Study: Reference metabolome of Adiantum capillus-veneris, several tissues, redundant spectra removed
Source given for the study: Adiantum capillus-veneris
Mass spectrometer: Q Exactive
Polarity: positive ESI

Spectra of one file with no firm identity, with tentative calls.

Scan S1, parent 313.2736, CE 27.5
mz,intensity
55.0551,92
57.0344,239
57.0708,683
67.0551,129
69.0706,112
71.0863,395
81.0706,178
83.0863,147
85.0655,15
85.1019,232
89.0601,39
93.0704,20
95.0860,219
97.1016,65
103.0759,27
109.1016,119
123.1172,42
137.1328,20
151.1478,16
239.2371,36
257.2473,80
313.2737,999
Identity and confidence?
Likely the lipid MG 16:0 (C19H38O4, [M+H-H2O]+). Estimated probability 0.84.
Peak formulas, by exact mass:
313.2737 precursor
257.2473 C16H33O2+ loss of C3H4O
239.2371 C16H31O+ loss of C3H6O2
123.1172 C9H15+ loss of C10H22O3
109.1016 C8H13+
97.1016 C7H13+
95.0860 C7H11+
85.1019 C6H13+
83.0863 C6H11+
81.0706 C6H9+
71.0863 C5H11+
69.0706 C5H9+
67.0551 C5H7+
57.0708 C4H9+
57.0344 C3H5O+
55.0551 C4H7+

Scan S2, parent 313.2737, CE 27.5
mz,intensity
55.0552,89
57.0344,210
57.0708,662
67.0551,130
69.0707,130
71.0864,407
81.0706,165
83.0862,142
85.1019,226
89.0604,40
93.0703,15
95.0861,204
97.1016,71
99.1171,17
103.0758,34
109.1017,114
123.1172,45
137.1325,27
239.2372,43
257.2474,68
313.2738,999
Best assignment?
Likely the lipid MG 16:0 (C19H38O4, [M+H-H2O]+). Estimated probability 0.84.
Peak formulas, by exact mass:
313.2738 precursor
257.2474 C16H33O2+ loss of C3H4O
239.2372 C16H31O+ loss of C3H6O2
137.1325 C10H17+ loss of C9H20O3
123.1172 C9H15+ loss of C10H22O3
109.1017 C8H13+
103.0758 C5H11O2+
97.1016 C7H13+
95.0861 C7H11+
85.1019 C6H13+
83.0862 C6H11+
81.0706 C6H9+
71.0864 C5H11+
69.0707 C5H9+
67.0551 C5H7+
57.0708 C4H9+
57.0344 C3H5O+
55.0552 C4H7+

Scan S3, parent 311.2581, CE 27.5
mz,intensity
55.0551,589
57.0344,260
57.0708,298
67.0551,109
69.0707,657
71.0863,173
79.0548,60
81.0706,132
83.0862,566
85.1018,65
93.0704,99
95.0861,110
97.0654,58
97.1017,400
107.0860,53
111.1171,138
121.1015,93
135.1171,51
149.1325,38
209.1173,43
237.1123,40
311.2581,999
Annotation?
A weak lead: MG 16:1, C19H36O4, [M+H-H2O]+. Estimated probability 0.52.
Peak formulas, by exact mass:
311.2581 precursor
149.1325 C11H17+ loss of C8H18O3
135.1171 C10H15+ loss of C9H20O3
121.1015 C9H13+ loss of C10H22O3
111.1171 C8H15+
107.0860 C8H11+
97.1017 C7H13+
97.0654 C6H9O+
95.0861 C7H11+
93.0704 C7H9+
85.1018 C6H13+
83.0862 C6H11+
81.0706 C6H9+
79.0548 C6H7+
71.0863 C5H11+
69.0707 C5H9+
67.0551 C5H7+
57.0708 C4H9+
57.0344 C3H5O+
55.0551 C4H7+

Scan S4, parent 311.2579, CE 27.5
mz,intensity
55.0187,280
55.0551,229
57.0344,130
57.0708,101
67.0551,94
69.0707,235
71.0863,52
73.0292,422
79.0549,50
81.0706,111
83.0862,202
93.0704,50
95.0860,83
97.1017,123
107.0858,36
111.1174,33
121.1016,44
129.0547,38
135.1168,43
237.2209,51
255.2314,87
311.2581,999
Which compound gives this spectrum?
A weak lead: MG 16:1, C19H36O4, [M+H-H2O]+. Estimated probability 0.61.
Peak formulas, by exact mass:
311.2581 precursor
237.2209 C16H29O+ loss of C3H6O2
135.1168 C10H15+ loss of C9H20O3
129.0547 C6H9O3+ loss of C13H26
121.1016 C9H13+ loss of C10H22O3
111.1174 C8H15+
107.0858 C8H11+
97.1017 C7H13+
95.0860 C7H11+
93.0704 C7H9+
83.0862 C6H11+
81.0706 C6H9+
79.0549 C6H7+
73.0292 C3H5O2+
71.0863 C5H11+
69.0707 C5H9+
67.0551 C5H7+
57.0708 C4H9+
57.0344 C3H5O+
55.0551 C4H7+
55.0187 C3H3O+

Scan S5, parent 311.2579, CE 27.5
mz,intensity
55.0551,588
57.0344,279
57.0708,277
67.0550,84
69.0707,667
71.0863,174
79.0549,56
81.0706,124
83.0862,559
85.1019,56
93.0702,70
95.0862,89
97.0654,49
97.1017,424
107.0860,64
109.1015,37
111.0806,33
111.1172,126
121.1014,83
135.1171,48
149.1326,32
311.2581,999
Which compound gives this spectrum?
A weak lead: MG 16:1, C19H36O4, [M+H-H2O]+. Estimated probability 0.52.
Peak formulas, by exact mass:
311.2581 precursor
149.1326 C11H17+ loss of C8H18O3
135.1171 C10H15+ loss of C9H20O3
121.1014 C9H13+ loss of C10H22O3
111.1172 C8H15+
111.0806 C7H11O+
109.1015 C8H13+
107.0860 C8H11+
97.1017 C7H13+
97.0654 C6H9O+
95.0862 C7H11+
93.0702 C7H9+
85.1019 C6H13+
83.0862 C6H11+
81.0706 C6H9+
79.0549 C6H7+
71.0863 C5H11+
69.0707 C5H9+
67.0550 C5H7+
57.0708 C4H9+
57.0344 C3H5O+
55.0551 C4H7+

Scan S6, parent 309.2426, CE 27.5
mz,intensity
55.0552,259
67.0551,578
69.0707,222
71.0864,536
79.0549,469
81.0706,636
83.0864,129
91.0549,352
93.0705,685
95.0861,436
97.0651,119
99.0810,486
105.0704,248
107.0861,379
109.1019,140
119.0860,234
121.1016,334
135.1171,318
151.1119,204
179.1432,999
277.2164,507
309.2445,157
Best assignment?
A weak lead: FA 18:3;O methyl ester, C19H32O3, [M+H]+. Estimated probability 0.64.
Peak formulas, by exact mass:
309.2445 precursor
277.2164 C18H29O2+ loss of CH4O
179.1432 C12H19O+ loss of C7H14O2
151.1119 C10H15O+ loss of C9H18O2
135.1171 C10H15+ loss of C9H18O3
121.1016 C9H13+ loss of C10H20O3
119.0860 C9H11+ loss of C10H22O3
109.1019 C8H13+
107.0861 C8H11+
105.0704 C8H9+
99.0810 C6H11O+
97.0651 C6H9O+
95.0861 C7H11+
93.0705 C7H9+
91.0549 C7H7+
83.0864 C6H11+
81.0706 C6H9+
79.0549 C6H7+
71.0864 C5H11+
69.0707 C5H9+
67.0551 C5H7+
55.0552 C4H7+

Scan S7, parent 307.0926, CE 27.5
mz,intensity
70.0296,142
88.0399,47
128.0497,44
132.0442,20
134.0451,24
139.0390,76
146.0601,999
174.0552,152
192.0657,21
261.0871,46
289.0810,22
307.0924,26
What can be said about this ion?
[M+H]+ of C14H14N2O6; best candidate, uncertain: 2-oxindole-3-acetyl-aspartic acid, O=C(O)CC(NC(=O)CC1C(=O)Nc2ccccc21)C(=O)O. Estimated probability 0.68.
Peak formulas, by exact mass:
307.0924 precursor
261.0871 C13H13N2O4+ loss of CH2O2
174.0552 C10H8NO2+ loss of C4H7NO4
146.0601 C9H8NO+ loss of C5H7NO5
139.0390 C7H7O3+ loss of C7H8N2O3
128.0497 C9H6N+ loss of C5H9NO6
88.0399 C3H6NO2+
70.0296 C3H4NO+
Chance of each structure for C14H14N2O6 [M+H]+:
0.68 2-oxindole-3-acetyl-aspartic acid, O=C(O)CC(NC(=O)CC1C(=O)Nc2ccccc21)C(=O)O
0.32 not listed

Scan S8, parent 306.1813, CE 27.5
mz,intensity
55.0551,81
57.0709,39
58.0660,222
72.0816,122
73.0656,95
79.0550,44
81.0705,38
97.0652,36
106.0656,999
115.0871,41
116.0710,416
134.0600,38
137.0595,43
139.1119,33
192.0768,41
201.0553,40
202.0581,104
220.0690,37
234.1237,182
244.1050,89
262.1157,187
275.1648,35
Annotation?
Best ion formula, uncertain: C16H24N3O3+. Estimated probability 0.65.
Peak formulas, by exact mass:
234.1237 C12H16N3O2+ loss of C4H8O
192.0768 C9H10N3O2+ loss of C7H14O
137.0595 C8H9O2+ loss of C8H15N3O
116.0710 C5H10NO2+ loss of C11H14N2O
115.0871 C5H11N2O+ loss of C11H13NO2
106.0656 C7H8N+
79.0550 C6H7+
73.0656 C4H9O+
72.0816 C4H10N+
58.0660 C3H8N+
55.0551 C4H7+

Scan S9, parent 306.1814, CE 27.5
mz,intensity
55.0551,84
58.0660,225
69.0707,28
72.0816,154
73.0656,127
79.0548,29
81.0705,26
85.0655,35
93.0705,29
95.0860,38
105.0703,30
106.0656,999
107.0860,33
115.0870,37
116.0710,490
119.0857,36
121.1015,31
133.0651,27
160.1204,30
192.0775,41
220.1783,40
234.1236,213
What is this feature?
Best ion formula, uncertain: C16H24N3O3+. Estimated probability 0.65.
Peak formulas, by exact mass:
234.1236 C12H16N3O2+ loss of C4H8O
192.0775 C9H10N3O2+ loss of C7H14O
116.0710 C5H10NO2+ loss of C11H14N2O
106.0656 C7H8N+
73.0656 C4H9O+
72.0816 C4H10N+
58.0660 C3H8N+
55.0551 C4H7+

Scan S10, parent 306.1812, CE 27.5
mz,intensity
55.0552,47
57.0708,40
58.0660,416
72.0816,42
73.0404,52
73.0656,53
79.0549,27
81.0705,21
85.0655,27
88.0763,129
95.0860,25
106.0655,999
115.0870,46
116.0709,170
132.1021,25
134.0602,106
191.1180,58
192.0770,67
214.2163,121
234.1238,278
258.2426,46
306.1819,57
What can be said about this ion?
Best ion formula, uncertain: C16H24N3O3+. Estimated probability 0.65.
Peak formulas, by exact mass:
306.1819 precursor
234.1238 C12H16N3O2+ loss of C4H8O
192.0770 C9H10N3O2+ loss of C7H14O
191.1180 C11H15N2O+ loss of C5H9NO2
134.0602 C8H8NO+ loss of C8H16N2O2
116.0709 C5H10NO2+ loss of C11H14N2O
115.0870 C5H11N2O+ loss of C11H13NO2
106.0655 C7H8N+
88.0763 C4H10NO+
73.0656 C4H9O+
73.0404 C2H5N2O+
72.0816 C4H10N+
58.0660 C3H8N+
57.0708 C4H9+
55.0552 C4H7+

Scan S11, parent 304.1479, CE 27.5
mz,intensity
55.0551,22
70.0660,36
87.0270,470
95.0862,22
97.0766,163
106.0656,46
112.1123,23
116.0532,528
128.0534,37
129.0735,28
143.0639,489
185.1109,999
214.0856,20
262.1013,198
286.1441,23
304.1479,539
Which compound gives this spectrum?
Best ion formula, uncertain: C16H22N3OS+. Estimated probability 0.81.
Peak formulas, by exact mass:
304.1479 precursor
262.1013 C13H16N3OS+ loss of C3H6
185.1109 C9H17N2S+ loss of C7H5NO
143.0639 C6H11N2S+ loss of C10H11NO
116.0532 C5H10NS+ loss of C11H12N2O
106.0656 C7H8N+ loss of C9H14N2OS
97.0766 C5H9N2+
87.0270 C4H7S+

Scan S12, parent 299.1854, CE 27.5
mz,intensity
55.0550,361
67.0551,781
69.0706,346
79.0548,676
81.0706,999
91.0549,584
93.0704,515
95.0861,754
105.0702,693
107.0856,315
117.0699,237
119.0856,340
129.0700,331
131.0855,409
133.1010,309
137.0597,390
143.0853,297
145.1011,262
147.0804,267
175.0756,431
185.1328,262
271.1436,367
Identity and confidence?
Likely formula C16H26O5 ([M+H]+, ion C16H27O5+). Estimated probability 0.84.
Peak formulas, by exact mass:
185.1328 C14H17+ loss of C2H10O5
147.0804 C10H11O+ loss of C6H16O4
145.1011 C11H13+ loss of C5H14O5
143.0853 C11H11+ loss of C5H16O5
137.0597 C8H9O2+ loss of C8H18O3
133.1010 C10H13+ loss of C6H14O5
131.0855 C10H11+ loss of C6H16O5
129.0700 C10H9+ loss of C6H18O5
119.0856 C9H11+ loss of C7H16O5
117.0699 C9H9+ loss of C7H18O5
107.0856 C8H11+ loss of C8H16O5
105.0702 C8H9+ loss of C8H18O5
95.0861 C7H11+
93.0704 C7H9+
91.0549 C7H7+
81.0706 C6H9+
79.0548 C6H7+
69.0706 C5H9+
67.0551 C5H7+
55.0550 C4H7+

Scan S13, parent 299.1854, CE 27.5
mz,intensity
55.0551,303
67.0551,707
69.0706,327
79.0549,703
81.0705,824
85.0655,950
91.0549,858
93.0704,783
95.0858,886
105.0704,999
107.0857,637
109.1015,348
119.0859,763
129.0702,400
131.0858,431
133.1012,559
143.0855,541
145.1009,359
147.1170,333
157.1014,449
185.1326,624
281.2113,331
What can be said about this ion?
Likely formula C16H26O5 ([M+H]+, ion C16H27O5+). Estimated probability 0.76.
Peak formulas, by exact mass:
185.1326 C14H17+ loss of C2H10O5
157.1014 C12H13+ loss of C4H14O5
147.1170 C11H15+ loss of C5H12O5
145.1009 C11H13+ loss of C5H14O5
143.0855 C11H11+ loss of C5H16O5
133.1012 C10H13+ loss of C6H14O5
131.0858 C10H11+ loss of C6H16O5
129.0702 C10H9+ loss of C6H18O5
119.0859 C9H11+ loss of C7H16O5
109.1015 C8H13+ loss of C8H14O5
107.0857 C8H11+ loss of C8H16O5
105.0704 C8H9+ loss of C8H18O5
95.0858 C7H11+
93.0704 C7H9+
91.0549 C7H7+
85.0655 C5H9O+
81.0705 C6H9+
79.0549 C6H7+
69.0706 C5H9+
67.0551 C5H7+
55.0551 C4H7+

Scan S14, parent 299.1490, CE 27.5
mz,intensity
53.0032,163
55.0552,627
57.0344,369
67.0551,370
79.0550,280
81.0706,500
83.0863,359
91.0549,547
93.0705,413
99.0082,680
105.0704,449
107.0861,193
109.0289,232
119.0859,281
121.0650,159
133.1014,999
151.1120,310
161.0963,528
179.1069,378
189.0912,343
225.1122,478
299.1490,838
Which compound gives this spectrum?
Likely formula C15H22O6 ([M+H]+, ion C15H23O6+). Estimated probability 0.80.
Peak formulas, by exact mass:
299.1490 precursor
225.1122 C12H17O4+ loss of C3H6O2
189.0912 C12H13O2+ loss of C3H10O4
179.1069 C11H15O2+ loss of C4H8O4
161.0963 C11H13O+ loss of C4H10O5
151.1120 C10H15O+ loss of C5H8O5
133.1014 C10H13+ loss of C5H10O6
121.0650 C8H9O+ loss of C7H14O5
119.0859 C9H11+ loss of C6H12O6
109.0289 C6H5O2+ loss of C9H18O4
107.0861 C8H11+ loss of C7H12O6
105.0704 C8H9+ loss of C7H14O6
99.0082 C4H3O3+
93.0705 C7H9+
91.0549 C7H7+
83.0863 C6H11+
81.0706 C6H9+
79.0550 C6H7+
67.0551 C5H7+
57.0344 C3H5O+
55.0552 C4H7+
53.0032 C3HO+

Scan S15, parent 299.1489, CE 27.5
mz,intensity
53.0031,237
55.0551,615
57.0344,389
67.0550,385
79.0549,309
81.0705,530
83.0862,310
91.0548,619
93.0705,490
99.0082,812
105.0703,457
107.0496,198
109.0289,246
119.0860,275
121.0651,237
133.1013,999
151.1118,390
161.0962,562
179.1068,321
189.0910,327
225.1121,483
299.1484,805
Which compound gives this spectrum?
Likely formula C15H22O6 ([M+H]+, ion C15H23O6+). Estimated probability 0.80.
Peak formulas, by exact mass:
299.1484 precursor
225.1121 C12H17O4+ loss of C3H6O2
189.0910 C12H13O2+ loss of C3H10O4
179.1068 C11H15O2+ loss of C4H8O4
161.0962 C11H13O+ loss of C4H10O5
151.1118 C10H15O+ loss of C5H8O5
133.1013 C10H13+ loss of C5H10O6
121.0651 C8H9O+ loss of C7H14O5
119.0860 C9H11+ loss of C6H12O6
109.0289 C6H5O2+ loss of C9H18O4
107.0496 C7H7O+ loss of C8H16O5
105.0703 C8H9+ loss of C7H14O6
99.0082 C4H3O3+
93.0705 C7H9+
91.0548 C7H7+
83.0862 C6H11+
81.0705 C6H9+
79.0549 C6H7+
67.0550 C5H7+
57.0344 C3H5O+
55.0551 C4H7+
53.0031 C3HO+
